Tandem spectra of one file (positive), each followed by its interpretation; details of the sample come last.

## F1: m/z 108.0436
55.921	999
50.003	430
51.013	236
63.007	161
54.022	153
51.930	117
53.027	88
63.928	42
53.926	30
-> Ion formula probably C6H6NO+. This scan alone may not settle the call. Some main peaks are unassigned, so the spectrum may be mixed. tR 51 s.

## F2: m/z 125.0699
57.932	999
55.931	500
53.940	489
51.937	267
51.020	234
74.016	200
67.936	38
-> Ion formula probably C6H9N2O+. This scan alone may not settle the call. Some main peaks are unassigned, so the spectrum may be mixed. tR 46 s.

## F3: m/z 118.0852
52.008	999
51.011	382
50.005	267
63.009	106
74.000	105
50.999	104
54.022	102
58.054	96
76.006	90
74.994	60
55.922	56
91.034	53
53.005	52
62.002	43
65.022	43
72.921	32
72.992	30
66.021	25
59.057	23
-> Ion formula probably C5H12NO2+. This scan alone may not settle the call. Some main peaks are unassigned, so the spectrum may be mixed. tR 53 s.

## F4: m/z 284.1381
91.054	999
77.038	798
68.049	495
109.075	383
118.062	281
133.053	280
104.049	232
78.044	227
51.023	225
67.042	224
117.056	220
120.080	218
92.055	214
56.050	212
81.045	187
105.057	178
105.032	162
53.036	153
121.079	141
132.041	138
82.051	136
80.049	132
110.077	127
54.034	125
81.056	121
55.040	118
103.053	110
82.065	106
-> Likely formula C16H17N3O2 ([M+H]+, ion C16H18N3O2+). Estimated probability 0.78. tR 49 s.
Peak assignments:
51.023 C4H3+
54.034 C3H4N+
56.050 C3H6N+
68.049 C4H6N+
77.038 C6H5+
80.049 C5H6N+
81.045 C4H5N2+
82.065 C5H8N+
91.054 C7H7+
103.053 C8H7+
104.049 C7H6N+
105.032 C7H5O+
109.075 C6H9N2+
118.062 C3H8N3O2+
120.080 C8H10N+

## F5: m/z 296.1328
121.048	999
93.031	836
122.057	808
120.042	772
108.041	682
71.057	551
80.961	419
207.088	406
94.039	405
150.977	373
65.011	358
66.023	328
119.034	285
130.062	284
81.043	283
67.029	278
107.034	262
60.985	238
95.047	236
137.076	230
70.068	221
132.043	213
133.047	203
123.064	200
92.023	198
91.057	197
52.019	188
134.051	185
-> Tentatively N6,N6-Dimethyladenosine, CN(C)c1ncnc2c1ncn2C1OC(CO)C(O)C1O (C12H17N5O4, [M+H]+). Estimated probability 0.58. tR 48 s.
Peak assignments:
52.019 C3H2N+
67.029 C3H3N2+
81.043 C4H5N2+
92.023 C4H2N3+
94.039 C4H4N3+
132.043 C8H6NO+
207.088 C9H11N4O2+ (loss of C3H7NO2)
Ranked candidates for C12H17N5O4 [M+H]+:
N6,N6-Dimethyladenosine, CN(C)c1ncnc2c1ncn2C1OC(CO)C(O)C1O: 58%
N(6),2'-O-dimethyladenosine, CNc1ncnc2c1ncn2C1OC(CO)C(O)C1OC: 3%
not listed: 39%

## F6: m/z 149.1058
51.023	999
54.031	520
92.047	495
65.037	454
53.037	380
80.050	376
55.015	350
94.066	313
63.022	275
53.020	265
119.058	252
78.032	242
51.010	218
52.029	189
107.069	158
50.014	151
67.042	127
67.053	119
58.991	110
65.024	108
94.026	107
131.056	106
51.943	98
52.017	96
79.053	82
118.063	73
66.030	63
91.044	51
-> Likely formula C9H12N2 ([M+H]+, ion C9H13N2+). This scan alone may not settle the call. Estimated probability 0.77. tR 49 s.
Peak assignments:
51.023 C4H3+ (loss of C5H10N2)
52.017 C3H2N+ (loss of C6H11N)
53.037 C4H5+ (loss of C5H8N2)
63.022 C5H3+ (loss of C4H10N2)
65.037 C5H5+ (loss of C4H8N2)
67.053 C5H7+ (loss of C4H6N2)
78.032 C5H4N+ (loss of C4H9N)
79.053 C6H7+ (loss of C3H6N2)
80.050 C5H6N+ (loss of C4H7N)
94.066 C6H8N+ (loss of C3H5N)
118.063 C8H8N+ (loss of CH5N)
119.058 C7H7N2+ (loss of C2H6)

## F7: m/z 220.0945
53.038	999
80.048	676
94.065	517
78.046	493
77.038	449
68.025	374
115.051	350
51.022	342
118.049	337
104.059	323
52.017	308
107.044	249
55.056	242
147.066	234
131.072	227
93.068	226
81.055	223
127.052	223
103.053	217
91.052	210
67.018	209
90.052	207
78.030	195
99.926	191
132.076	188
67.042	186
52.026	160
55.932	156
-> Ion formula probably C12H14NO3+. This scan alone may not settle the call. Estimated probability 0.75. tR 45 s.
Peak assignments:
51.022 C4H3+
52.017 C3H2N+
53.038 C4H5+
55.056 C4H7+
67.018 C4H3O+
77.038 C6H5+
80.048 C5H6N+
91.052 C7H7+
93.068 C7H9+
94.065 C6H8N+
103.053 C8H7+
118.049 C4H8NO3+

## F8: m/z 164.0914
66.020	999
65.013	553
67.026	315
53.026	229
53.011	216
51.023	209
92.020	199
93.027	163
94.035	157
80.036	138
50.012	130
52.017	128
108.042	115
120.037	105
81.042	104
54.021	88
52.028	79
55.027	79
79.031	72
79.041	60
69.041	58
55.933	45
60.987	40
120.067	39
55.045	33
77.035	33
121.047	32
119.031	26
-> [M+H]+ of C7H9N5, probably 6-dimethylaminopurine, CN(C)c1ncnc2nc[nH]c12. Estimated probability 0.85. tR 45 s.
Peak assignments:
51.023 C4H3+
52.017 C3H2N+
65.013 C3HN2+ (loss of C4H9N3)
Ranked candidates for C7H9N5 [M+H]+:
6-dimethylaminopurine, CN(C)c1ncnc2nc[nH]c12: 85%
not listed: 15%

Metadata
Species: Antarctic bacteria
Mass spectrometer: Agilent QTOF
Medium: M2
Treatment: lipopolysaccharide (LPS)
Study: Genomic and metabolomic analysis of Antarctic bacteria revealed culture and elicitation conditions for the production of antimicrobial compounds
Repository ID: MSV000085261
